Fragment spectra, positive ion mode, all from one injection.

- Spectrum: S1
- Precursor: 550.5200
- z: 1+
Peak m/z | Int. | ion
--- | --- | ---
56.0502 | 18 | 
67.0548 | 18 | 
82.0654 | 58 | C5H8N+
95.0857 | 23 | 
142.9394 | 19 | 
248.2377 | 74 | C17H30N+
250.2534 | 261 | C17H32N+
251.2560 | 19 | 
262.2528 | 999 | C18H32N+
263.2564 | 163 | 
264.2686 | 129 | C18H34N+
280.2628 | 125 | C18H34NO+
514.4998 | 19 | 
532.5115 | 63 | C35H66NO2+ (loss of H2O)
ID: A weak lead: Cer 35:2;O2, C35H67NO3, [M+H]+. tR 6.8 min.

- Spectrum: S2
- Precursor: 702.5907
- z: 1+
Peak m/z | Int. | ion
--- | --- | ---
59.0497 | 171 | C3H7O+
60.0448 | 321 | C2H6NO+
71.0859 | 125 | C5H11+
95.0856 | 130 | C7H11+
97.1011 | 81 | C7H13+
109.1013 | 134 | C8H13+
256.2630 | 450 | C16H34NO+
266.2846 | 411 | C18H36N+
284.2944 | 660 | C18H38NO+
285.2980 | 153 | 
302.3055 | 140 | C18H40NO2+
522.5253 | 999 | C34H68NO2+
523.5272 | 440 | 
540.5358 | 352 | C34H70NO3+
ID: Likely formula C40H79NO8 ([M+H]+, ion C40H80NO8+). A better scan would help confirm this. tR 6.4 min.

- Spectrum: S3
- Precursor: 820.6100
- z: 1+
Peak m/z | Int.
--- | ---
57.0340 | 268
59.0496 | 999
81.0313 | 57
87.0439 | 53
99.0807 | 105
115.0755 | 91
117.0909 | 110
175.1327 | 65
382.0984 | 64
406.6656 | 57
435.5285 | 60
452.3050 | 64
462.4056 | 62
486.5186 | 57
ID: Small ions: 115.0755 C6H11O2+, 99.0807 C6H11O+, 87.0439 C4H7O2+, 59.0496 C3H7O+, 57.0340 C3H5O+. Formula: undetermined. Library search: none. tR 7.3 min.

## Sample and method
Organism: Homo sapiens
Mass spectrometer: Q Exactive
This injection: material: feces; extract: ethanol-water (9:1); method: C18 reverse phase, positive ESI, Q Exactive; time: day 2
Accession: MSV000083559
